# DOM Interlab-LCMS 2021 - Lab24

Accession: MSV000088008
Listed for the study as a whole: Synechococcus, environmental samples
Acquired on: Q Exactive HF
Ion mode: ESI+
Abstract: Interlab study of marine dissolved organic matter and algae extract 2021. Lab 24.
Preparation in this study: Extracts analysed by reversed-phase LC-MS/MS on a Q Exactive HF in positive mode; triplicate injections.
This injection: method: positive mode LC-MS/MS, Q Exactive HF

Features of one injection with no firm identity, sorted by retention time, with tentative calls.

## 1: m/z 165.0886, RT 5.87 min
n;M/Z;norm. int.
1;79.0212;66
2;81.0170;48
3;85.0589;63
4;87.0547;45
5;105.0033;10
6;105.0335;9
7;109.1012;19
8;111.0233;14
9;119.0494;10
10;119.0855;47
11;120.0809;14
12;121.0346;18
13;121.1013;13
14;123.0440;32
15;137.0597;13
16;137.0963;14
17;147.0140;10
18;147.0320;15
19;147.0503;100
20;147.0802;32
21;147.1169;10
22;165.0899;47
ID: By mass alone: 120.0809 C8H10N+, 109.1012 C8H13+. Formula: undetermined. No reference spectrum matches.

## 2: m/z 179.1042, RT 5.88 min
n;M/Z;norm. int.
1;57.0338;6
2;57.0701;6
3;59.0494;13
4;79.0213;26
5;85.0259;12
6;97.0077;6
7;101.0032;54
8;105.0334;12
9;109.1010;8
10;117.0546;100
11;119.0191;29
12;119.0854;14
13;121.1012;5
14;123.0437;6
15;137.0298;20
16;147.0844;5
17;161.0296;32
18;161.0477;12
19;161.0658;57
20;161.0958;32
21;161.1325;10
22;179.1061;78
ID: Ion C11H15O2+, likely [M+H]+ of C11H14O2; structure open.

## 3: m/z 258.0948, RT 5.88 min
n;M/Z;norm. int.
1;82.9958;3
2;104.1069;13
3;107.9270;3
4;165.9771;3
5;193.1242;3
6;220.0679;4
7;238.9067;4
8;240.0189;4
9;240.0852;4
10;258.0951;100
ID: Composition C9H17NNaO6+; not identified further. This ion alone may not settle the call.

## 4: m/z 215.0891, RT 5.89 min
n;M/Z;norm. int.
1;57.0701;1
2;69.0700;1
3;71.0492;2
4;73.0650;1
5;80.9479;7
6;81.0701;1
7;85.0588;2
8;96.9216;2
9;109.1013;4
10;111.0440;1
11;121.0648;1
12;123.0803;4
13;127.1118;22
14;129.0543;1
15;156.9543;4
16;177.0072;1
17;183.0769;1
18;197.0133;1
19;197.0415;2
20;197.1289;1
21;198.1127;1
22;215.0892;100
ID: Best ion formula, uncertain: C8H16NaO5+. This spectrum alone may not be enough to confirm it. (p = 0.74).
Peaks:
  215.0892 = C8H16NaO5+ precursor
  129.0543 = C6H9O3+ (C2H7NaO2 lost)
  123.0803 = C8H11O+ (H5NaO4 lost)
  121.0648 = C8H9O+ (H7NaO4 lost)
  111.0440 = C6H7O2+ (C2H9NaO3 lost)
  81.0701 = C6H9+ (C2H7NaO5 lost)
  73.0650 = C4H9O+ (C4H7NaO4 lost)
  71.0492 = C4H7O+ (C4H9NaO4 lost)
  69.0700 = C5H9+ (C3H7NaO5 lost)
  57.0701 = C4H9+ (C4H7NaO5 lost)

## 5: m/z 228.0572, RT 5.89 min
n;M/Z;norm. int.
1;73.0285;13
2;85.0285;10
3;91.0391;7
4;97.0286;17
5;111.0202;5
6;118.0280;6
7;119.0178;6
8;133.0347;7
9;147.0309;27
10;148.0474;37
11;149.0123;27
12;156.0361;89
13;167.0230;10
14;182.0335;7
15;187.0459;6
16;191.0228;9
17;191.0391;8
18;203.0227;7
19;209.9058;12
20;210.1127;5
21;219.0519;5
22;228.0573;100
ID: By mass alone: 91.0391 C3H7O3+, 73.0285 C3H5O2+. Formula: undetermined. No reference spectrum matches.

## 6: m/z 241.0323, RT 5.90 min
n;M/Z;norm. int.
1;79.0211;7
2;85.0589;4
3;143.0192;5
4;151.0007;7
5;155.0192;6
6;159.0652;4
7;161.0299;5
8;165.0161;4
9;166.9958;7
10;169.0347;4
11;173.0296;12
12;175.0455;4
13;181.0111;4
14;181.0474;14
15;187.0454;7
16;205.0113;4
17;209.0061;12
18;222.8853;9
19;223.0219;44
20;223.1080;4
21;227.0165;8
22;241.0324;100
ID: Mass differences fit H2O to 223.0219, CH4O to 209.0061. Formula: undetermined. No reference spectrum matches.

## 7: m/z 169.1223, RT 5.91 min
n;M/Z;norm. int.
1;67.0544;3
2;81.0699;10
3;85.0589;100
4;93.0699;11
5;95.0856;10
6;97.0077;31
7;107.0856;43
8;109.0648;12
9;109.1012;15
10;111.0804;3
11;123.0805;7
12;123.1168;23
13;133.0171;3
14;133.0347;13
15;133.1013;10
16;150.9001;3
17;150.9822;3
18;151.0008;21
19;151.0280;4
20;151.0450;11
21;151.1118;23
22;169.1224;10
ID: Ion C10H17O2+, likely [M+H]+ of C10H16O2; structure open.

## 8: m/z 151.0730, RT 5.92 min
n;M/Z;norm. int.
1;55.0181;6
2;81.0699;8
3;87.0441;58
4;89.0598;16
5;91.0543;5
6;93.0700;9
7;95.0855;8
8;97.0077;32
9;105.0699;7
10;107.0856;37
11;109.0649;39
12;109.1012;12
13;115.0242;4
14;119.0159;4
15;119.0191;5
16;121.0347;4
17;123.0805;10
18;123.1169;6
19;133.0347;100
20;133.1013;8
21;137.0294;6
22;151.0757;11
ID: Composition C9H11O2+; not identified further.

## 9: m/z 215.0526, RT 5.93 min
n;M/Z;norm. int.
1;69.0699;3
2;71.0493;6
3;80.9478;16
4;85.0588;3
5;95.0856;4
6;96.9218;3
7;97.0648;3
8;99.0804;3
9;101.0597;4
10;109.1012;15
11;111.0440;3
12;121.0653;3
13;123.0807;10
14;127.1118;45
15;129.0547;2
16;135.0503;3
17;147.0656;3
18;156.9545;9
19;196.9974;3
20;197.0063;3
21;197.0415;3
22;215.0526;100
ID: Best ion formula, uncertain: C7H12NaO6+.

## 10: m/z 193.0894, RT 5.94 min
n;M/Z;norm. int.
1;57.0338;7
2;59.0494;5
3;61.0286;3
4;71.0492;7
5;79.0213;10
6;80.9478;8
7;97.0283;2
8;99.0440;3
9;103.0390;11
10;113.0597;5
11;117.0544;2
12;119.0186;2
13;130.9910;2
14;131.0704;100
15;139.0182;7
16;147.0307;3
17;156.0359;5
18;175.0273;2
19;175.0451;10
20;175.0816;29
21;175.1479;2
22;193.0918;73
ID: Formula candidates: C8H17O3S+ (score 0.82, explains 59%). If right, neutral C8H16O3S, [M+H]+. Assuming C8H17O3S+: main product ions: 131.0704 C6H11O3+, 113.0597 C6H9O2+, 103.0390 C4H7O3+, 79.0213 C2H7OS+, 71.0492 C4H7O+, 59.0494 C3H7O+, 57.0338 C3H5O+. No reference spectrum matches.

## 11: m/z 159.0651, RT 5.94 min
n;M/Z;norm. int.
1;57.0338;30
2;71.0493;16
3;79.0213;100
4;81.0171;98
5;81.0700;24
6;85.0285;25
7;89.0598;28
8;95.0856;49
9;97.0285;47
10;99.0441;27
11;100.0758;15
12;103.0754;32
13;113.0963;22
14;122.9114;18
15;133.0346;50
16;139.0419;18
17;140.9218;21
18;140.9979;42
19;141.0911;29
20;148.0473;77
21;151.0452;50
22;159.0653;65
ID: Ion C7H11O4+, likely [M+H]+ of C7H10O4; structure open.

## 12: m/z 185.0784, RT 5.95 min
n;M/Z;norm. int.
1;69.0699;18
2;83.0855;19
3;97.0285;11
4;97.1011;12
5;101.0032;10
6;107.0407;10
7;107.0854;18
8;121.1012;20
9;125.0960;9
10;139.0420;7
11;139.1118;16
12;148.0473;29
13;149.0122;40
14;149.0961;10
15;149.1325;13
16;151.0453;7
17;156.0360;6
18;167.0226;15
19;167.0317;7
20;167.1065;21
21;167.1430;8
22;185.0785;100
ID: Best ion formula, uncertain: C7H14NaO4+.

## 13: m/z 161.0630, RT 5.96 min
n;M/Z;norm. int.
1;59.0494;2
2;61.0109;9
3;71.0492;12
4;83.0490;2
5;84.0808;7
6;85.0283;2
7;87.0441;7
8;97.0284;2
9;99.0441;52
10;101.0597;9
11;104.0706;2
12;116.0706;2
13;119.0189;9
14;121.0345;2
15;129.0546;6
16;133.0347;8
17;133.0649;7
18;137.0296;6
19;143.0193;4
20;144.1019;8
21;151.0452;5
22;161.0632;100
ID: By mass alone: 101.0597 C5H9O2+, 99.0441 C5H7O2+, 87.0441 C4H7O2+, 84.0808 C5H10N+, 71.0492 C4H7O+. Formula: undetermined. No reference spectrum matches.

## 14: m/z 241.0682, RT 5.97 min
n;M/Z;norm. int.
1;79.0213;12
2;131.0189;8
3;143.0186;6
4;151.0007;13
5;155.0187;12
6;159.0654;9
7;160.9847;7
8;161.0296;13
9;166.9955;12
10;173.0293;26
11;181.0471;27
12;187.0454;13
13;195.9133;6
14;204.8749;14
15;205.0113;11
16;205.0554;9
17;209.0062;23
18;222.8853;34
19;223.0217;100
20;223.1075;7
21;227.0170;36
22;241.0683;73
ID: Composition C9H14NaO6+; not identified further.

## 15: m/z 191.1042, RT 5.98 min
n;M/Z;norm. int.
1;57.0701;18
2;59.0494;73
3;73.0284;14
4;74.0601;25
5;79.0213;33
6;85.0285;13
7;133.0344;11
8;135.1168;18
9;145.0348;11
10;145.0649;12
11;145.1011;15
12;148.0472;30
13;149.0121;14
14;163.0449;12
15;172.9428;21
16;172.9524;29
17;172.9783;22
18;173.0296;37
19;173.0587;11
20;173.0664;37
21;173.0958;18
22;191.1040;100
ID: Best ion formula, uncertain: C10H16NaO2+. A better scan would help confirm this.

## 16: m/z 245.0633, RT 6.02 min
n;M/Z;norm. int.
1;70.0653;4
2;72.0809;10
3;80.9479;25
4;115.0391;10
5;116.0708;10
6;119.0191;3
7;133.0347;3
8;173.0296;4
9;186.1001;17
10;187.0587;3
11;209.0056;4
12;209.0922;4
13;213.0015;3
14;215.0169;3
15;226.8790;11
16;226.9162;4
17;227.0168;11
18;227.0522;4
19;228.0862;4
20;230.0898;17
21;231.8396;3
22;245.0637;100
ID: Mass differences fit H2O to 227.0522. By mass alone: 115.0391 C5H7O3+, 70.0653 C4H8N+. Formula: undetermined. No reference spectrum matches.

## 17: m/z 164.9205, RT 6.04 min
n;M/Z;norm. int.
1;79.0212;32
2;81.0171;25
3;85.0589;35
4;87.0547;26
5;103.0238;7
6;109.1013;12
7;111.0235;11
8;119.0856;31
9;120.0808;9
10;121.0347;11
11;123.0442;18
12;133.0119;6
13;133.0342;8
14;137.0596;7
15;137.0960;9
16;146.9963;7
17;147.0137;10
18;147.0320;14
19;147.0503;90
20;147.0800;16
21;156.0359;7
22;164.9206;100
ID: Formula: undetermined. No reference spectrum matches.

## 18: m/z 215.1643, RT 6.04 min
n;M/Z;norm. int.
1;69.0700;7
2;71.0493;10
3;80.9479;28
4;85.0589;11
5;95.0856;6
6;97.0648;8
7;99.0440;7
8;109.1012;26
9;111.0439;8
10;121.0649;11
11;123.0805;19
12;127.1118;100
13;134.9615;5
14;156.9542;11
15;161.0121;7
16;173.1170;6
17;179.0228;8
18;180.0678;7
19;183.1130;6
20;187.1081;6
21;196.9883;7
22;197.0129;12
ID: Best ion formula, uncertain: C12H23O3+. (p = 0.59).
Peaks:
  173.1170 = C9H17O3+ (C3H6 lost)
  127.1118 = C8H15O+ (C4H8O2 lost)
  111.0439 = C6H7O2+ (C6H16O lost)
  109.1012 = C8H13+ (C4H10O3 lost)
  99.0440 = C5H7O2+ (C7H16O lost)
  97.0648 = C6H9O+ (C6H14O2 lost)
  95.0856 = C7H11+ (C5H12O3 lost)
  71.0493 = C4H7O+ (C8H16O2 lost)
  69.0700 = C5H9+ (C7H14O3 lost)

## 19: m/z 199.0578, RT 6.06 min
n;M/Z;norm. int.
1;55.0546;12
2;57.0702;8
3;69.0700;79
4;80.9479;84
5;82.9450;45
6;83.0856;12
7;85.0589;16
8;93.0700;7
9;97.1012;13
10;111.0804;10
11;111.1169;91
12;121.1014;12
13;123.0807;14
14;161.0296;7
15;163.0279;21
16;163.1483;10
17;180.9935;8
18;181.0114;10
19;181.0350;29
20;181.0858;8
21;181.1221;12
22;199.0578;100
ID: Best ion formula, uncertain: C7H12NaO5+. Much of the strong signal is not assigned to this ion.

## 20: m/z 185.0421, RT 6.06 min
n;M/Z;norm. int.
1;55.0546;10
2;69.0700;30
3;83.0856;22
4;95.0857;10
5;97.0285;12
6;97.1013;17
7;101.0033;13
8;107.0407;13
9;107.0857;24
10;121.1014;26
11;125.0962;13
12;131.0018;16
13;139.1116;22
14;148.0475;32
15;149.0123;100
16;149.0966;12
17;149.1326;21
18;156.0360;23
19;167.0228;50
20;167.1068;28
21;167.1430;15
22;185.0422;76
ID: Best ion formula, uncertain: C6H10NaO5+.

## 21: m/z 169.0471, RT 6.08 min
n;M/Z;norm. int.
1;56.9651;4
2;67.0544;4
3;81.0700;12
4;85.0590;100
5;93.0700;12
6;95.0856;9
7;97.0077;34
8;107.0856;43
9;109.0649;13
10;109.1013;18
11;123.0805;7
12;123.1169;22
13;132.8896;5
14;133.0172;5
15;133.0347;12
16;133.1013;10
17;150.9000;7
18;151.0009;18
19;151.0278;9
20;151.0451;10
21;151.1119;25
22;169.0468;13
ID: Best ion formula, uncertain: C6H10NaO4+. Much of the strong signal is not assigned to this ion.

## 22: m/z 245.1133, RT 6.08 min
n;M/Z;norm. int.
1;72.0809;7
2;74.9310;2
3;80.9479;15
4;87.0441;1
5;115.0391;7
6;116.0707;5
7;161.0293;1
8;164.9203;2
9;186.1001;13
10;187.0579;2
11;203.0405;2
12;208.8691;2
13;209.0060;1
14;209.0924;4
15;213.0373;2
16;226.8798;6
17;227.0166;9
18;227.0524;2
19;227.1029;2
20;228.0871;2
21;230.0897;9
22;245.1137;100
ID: Composition C10H17N2O5+; not identified further. Likely class: Carboxylic acids and derivatives. (p = 0.99).
Peaks:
  245.1137 = C10H17N2O5+ precursor
  230.0897 = C9H14N2O5+•
  228.0871 = C10H14NO5+ (NH3 lost)
  227.1029 = C10H15N2O4+ (H2O lost)
  209.0924 = C10H13N2O3+ (2 H2O lost)
  116.0707 = C5H10NO2+ (C5H7NO3 lost)
  115.0391 = C5H7O3+ (C5H10N2O2 lost)
  87.0441 = C4H7O2+ (C6H10N2O3 lost)
  72.0809 = C4H10N+ (C6H7NO5 lost)
